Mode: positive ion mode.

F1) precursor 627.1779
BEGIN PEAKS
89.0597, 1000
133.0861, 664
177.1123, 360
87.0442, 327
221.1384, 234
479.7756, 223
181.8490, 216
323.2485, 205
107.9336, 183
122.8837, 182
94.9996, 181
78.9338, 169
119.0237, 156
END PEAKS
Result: Fragments with one fitting formula: 89.0597 C4H9O2+, 87.0442 C4H7O2+. Commonly read as 89.0597 (polyethylene glycol unit), though other structures fit. It comes off at 83 s. CE 35.

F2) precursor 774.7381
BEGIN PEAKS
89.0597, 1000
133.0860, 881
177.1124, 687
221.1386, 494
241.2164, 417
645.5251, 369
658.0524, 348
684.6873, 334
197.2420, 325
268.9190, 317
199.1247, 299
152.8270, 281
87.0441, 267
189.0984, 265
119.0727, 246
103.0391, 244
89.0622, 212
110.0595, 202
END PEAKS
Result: Fragments with one fitting formula: 103.0391 C4H7O3+, 89.0597 C4H9O2+, 87.0441 C4H7O2+. Commonly read as 89.0597 (polyethylene glycol unit), though other structures fit. It comes off at 83 s. CE 35.

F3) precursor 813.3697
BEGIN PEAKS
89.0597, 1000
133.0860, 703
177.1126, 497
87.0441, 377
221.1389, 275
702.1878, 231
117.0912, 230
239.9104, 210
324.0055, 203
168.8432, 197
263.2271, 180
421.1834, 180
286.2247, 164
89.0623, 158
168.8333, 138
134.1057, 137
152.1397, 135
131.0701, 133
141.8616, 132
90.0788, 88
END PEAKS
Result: Fragments with one fitting formula: 131.0701 C6H11O3+, 117.0912 C6H13O2+, 89.0597 C4H9O2+, 87.0441 C4H7O2+. Commonly read as 89.0597 (polyethylene glycol unit), though other structures fit. It comes off at 85 s. CE 35.

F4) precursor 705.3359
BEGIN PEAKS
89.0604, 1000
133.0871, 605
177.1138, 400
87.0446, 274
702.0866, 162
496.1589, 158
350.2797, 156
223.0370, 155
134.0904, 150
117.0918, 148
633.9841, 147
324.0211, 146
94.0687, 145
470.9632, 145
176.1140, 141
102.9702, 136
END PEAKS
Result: Fragments with one fitting formula: 89.0604 C4H9O2+, 87.0446 C4H7O2+. Commonly read as 89.0604 (polyethylene glycol unit), though other structures fit. It comes off at 86 s. CE 35.

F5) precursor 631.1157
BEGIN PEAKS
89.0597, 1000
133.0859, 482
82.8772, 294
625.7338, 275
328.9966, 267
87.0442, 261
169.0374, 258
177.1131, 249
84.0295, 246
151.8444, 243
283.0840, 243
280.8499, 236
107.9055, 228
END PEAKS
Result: Fragments with one fitting formula: 89.0597 C4H9O2+, 87.0442 C4H7O2+. Commonly read as 89.0597 (polyethylene glycol unit), though other structures fit. The spectrum may be mixed. It comes off at 86 s. CE 35.

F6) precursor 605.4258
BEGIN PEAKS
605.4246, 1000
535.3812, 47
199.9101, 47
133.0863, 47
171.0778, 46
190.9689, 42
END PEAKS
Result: Tentative composition C31H58N4NaO6+. It comes off at 87 s. CE 35.

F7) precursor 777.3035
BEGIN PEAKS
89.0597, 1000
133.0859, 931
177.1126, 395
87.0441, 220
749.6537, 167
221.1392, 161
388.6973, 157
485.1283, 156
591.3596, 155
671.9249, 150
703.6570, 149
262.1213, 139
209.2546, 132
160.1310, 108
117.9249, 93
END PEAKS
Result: Fragments with one fitting formula: 89.0597 C4H9O2+, 87.0441 C4H7O2+. Commonly read as 89.0597 (polyethylene glycol unit), though other structures fit. It comes off at 88 s. CE 35.

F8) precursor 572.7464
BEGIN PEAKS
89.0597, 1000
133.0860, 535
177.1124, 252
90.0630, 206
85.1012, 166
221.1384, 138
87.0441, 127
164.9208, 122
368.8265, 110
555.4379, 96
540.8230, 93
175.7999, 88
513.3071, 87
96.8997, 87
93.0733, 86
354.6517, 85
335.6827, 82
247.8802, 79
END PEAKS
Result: Fragments with one fitting formula: 89.0597 C4H9O2+, 87.0441 C4H7O2+, 85.1012 C6H13+. Commonly read as 89.0597 (polyethylene glycol unit), though other structures fit. It comes off at 88 s. CE 35.

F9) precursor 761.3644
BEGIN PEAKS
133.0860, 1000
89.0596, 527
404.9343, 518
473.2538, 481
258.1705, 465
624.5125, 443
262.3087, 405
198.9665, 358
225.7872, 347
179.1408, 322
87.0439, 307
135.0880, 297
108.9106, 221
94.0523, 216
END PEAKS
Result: Fragments with one fitting formula: 89.0596 C4H9O2+, 87.0439 C4H7O2+. Commonly read as 89.0596 (polyethylene glycol unit), though other structures fit. It comes off at 89 s. CE 35.

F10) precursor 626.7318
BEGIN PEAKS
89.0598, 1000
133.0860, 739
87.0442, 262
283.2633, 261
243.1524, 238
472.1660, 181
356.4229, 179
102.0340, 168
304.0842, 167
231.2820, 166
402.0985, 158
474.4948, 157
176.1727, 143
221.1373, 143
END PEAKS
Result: Fragments with one fitting formula: 102.0340 C7H4N+, 89.0598 C4H9O2+, 87.0442 C4H7O2+. Commonly read as 89.0598 (polyethylene glycol unit), though other structures fit. The spectrum may be mixed. It comes off at 89 s. CE 35.

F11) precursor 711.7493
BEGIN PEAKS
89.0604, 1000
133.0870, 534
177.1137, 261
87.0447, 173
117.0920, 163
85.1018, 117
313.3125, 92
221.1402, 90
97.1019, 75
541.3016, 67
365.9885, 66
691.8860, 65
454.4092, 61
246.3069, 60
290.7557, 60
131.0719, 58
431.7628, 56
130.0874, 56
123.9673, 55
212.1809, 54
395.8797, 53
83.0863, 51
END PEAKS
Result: Fragments with one fitting formula: 89.0604 C4H9O2+, 85.1018 C6H13+. Commonly read as 89.0604 (polyethylene glycol unit), though other structures fit. It comes off at 90 s. CE 35.

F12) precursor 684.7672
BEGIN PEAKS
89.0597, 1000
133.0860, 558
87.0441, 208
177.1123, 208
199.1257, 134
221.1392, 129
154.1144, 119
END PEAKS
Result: Fragments with one fitting formula: 89.0597 C4H9O2+, 87.0441 C4H7O2+. Commonly read as 89.0597 (polyethylene glycol unit), though other structures fit. The spectrum may be mixed. It comes off at 91 s. CE 35.

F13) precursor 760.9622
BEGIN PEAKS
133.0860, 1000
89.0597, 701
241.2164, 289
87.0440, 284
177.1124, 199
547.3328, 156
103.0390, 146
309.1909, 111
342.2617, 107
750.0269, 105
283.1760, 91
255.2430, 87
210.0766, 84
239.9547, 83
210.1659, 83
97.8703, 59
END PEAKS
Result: Fragments with one fitting formula: 103.0390 C4H7O3+, 89.0597 C4H9O2+, 87.0440 C4H7O2+. Commonly read as 89.0597 (polyethylene glycol unit), though other structures fit. The spectrum may be mixed. It comes off at 92 s. CE 35.

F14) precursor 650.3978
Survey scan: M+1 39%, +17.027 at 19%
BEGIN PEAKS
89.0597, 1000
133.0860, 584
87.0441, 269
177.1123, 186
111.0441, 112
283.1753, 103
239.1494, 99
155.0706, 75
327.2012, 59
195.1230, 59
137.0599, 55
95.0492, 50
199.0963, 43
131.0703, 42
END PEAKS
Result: Likely multiply charged ion. Another ion of the same compound would help confirm this. It comes off at 93 s. CE 35.

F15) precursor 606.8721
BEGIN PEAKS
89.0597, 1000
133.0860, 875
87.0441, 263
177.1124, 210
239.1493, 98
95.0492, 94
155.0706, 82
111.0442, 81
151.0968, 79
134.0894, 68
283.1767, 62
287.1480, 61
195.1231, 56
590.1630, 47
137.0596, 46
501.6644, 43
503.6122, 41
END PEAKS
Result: Fragments with one fitting formula: 155.0706 C8H11O3+, 151.0968 C6H15O4+, 111.0442 C6H7O2+, 95.0492 C6H7O+, 89.0597 C4H9O2+, 87.0441 C4H7O2+. Commonly read as 89.0597 (polyethylene glycol unit), though other structures fit. The spectrum may be mixed. It comes off at 93 s. CE 35.

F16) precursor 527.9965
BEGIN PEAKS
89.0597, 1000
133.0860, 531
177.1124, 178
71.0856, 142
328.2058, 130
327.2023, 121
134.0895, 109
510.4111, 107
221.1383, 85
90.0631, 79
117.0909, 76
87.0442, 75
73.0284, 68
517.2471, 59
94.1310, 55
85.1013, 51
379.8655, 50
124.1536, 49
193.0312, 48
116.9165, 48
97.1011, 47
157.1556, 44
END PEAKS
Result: Fragments with one fitting formula: 117.0909 C6H13O2+, 89.0597 C4H9O2+, 87.0442 C4H7O2+, 85.1013 C6H13+, 73.0284 C3H5O2+, 71.0856 C5H11+. Commonly read as 89.0597 (polyethylene glycol unit), though other structures fit. The spectrum may be mixed. It comes off at 93 s. CE 35.

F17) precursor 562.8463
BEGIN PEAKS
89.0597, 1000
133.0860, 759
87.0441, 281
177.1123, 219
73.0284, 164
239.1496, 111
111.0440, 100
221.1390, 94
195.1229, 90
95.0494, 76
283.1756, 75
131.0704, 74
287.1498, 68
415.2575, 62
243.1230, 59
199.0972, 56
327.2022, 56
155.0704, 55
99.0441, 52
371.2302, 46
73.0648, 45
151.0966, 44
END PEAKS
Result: Fragments with one fitting formula: 155.0704 C8H11O3+, 131.0704 C6H11O3+, 111.0440 C6H7O2+, 99.0441 C5H7O2+, 95.0494 C6H7O+, 89.0597 C4H9O2+, 87.0441 C4H7O2+, 73.0284 C3H5O2+. Commonly read as 89.0597 (polyethylene glycol unit), though other structures fit. The spectrum may be mixed. It comes off at 94 s. CE 35.

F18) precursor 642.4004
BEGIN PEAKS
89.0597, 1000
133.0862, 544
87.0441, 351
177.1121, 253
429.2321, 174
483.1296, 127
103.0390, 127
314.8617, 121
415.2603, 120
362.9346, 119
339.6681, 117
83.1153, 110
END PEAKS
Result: Fragments with one fitting formula: 103.0390 C4H7O3+, 89.0597 C4H9O2+, 87.0441 C4H7O2+. Commonly read as 89.0597 (polyethylene glycol unit), though other structures fit. The spectrum may be mixed. It comes off at 94 s. CE 35.

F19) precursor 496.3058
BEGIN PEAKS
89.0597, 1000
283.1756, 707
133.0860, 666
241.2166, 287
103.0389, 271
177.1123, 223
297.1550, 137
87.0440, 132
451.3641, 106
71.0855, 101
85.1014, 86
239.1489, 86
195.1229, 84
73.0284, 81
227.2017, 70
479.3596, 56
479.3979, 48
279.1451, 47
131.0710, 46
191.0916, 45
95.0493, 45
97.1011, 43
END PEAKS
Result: Candidate ion formulas, none certain: C23H47NO8P+, score 0.09; C24H47ClNO7+, score 0.09. Fragments with one fitting formula: 103.0389 C4H7O3+, 89.0597 C4H9O2+, 87.0440 C4H7O2+, 85.1014 C6H13+, 73.0284 C3H5O2+, 71.0855 C5H11+. Commonly read as 89.0597 (polyethylene glycol unit), though other structures fit. The spectrum may be mixed. It comes off at 95 s. CE 35.

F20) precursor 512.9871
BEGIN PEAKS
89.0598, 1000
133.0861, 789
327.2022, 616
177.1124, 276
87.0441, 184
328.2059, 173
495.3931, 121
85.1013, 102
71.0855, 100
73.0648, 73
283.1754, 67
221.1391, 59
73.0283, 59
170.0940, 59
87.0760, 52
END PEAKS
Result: Fragments with one fitting formula: 89.0598 C4H9O2+, 87.0441 C4H7O2+, 85.1013 C6H13+, 73.0648 C4H9O+, 73.0283 C3H5O2+, 71.0855 C5H11+. Commonly read as 89.0598 (polyethylene glycol unit), though other structures fit. The spectrum may be mixed. It comes off at 95 s. CE 35.

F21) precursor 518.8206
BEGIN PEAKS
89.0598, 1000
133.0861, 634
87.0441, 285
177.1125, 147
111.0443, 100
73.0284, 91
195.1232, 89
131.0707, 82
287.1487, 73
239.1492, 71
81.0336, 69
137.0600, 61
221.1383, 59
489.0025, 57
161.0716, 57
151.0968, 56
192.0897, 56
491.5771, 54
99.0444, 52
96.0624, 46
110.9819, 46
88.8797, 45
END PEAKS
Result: Fragments with one fitting formula: 151.0968 C6H15O4+, 137.0600 C8H9O2+, 131.0707 C6H11O3+, 111.0443 C6H7O2+, 89.0598 C4H9O2+, 87.0441 C4H7O2+, 81.0336 C5H5O+, 73.0284 C3H5O2+. Commonly read as 89.0598 (polyethylene glycol unit), though other structures fit. The spectrum may be mixed. It comes off at 96 s. CE 35.

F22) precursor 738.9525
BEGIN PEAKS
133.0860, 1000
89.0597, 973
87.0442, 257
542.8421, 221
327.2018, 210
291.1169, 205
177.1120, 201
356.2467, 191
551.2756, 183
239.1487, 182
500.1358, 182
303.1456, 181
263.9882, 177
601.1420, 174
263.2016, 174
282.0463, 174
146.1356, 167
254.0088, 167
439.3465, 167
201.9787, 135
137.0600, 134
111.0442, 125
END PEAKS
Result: Fragments with one fitting formula: 137.0600 C8H9O2+, 111.0442 C6H7O2+, 89.0597 C4H9O2+, 87.0442 C4H7O2+. Commonly read as 89.0597 (polyethylene glycol unit), though other structures fit. The spectrum may be mixed. It comes off at 96 s. CE 35.

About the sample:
Species: Homo sapiens
Acquired on: Obitrap ID-X Tribrid
Decomposition stage: Skeletonised
Time: 219 days post-mortem
Method: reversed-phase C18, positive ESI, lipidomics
Material: tibial bone
Clinical group: deceased body donor
Project: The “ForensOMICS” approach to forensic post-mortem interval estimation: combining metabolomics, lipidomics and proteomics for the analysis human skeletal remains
